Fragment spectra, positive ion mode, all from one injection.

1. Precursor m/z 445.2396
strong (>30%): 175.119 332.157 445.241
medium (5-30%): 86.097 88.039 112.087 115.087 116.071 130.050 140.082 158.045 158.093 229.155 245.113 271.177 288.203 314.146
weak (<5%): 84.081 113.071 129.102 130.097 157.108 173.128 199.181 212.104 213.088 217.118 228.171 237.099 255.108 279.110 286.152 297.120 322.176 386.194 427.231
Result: Fragments with one fitting formula: 158.093 C6H12N3O2+, 140.082 C6H10N3O+, 130.050 C5H8NO3+, 116.071 C5H10NO2+, 115.087 C5H11N2O+, 112.087 C5H10N3+, 88.039 C3H6NO2+, 86.097 C5H12N+. Formula: undetermined. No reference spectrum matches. RT = 1.8 min

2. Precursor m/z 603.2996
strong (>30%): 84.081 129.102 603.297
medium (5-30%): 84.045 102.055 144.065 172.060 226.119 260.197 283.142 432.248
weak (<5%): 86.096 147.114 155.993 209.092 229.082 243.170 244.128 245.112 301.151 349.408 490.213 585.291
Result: Fragments with one fitting formula: 144.065 C6H10NO3+, 129.102 C6H13N2O+, 102.055 C4H8NO2+, 84.081 C5H10N+, 84.045 C4H6NO+. Candidate ion formulas, none certain: C25H43N6O11+ (score 0.24, explains 97%). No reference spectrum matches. RT = 1.8 min

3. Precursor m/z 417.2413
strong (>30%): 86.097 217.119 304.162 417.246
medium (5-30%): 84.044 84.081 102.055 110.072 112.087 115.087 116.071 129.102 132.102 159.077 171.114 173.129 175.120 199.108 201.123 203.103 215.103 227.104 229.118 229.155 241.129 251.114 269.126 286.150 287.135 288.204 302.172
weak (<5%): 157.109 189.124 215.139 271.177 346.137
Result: Fragments with one fitting formula: 173.129 C8H17N2O2+, 159.077 C6H11N2O3+, 157.109 C6H13N4O+, 132.102 C6H14NO2+, 129.102 C6H13N2O+, 116.071 C5H10NO2+, 115.087 C5H11N2O+, 112.087 C5H10N3+, 110.072 C5H8N3+, 102.055 C4H8NO2+, 86.097 C5H12N+, 84.081 C5H10N+, 84.044 C4H6NO+. Formula: undetermined. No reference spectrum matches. RT = 1.8 min

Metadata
Species: Bacillus subtilis
Instrument: Q Exactive
Project: Bacillus-Fungus interaction IV
Tags: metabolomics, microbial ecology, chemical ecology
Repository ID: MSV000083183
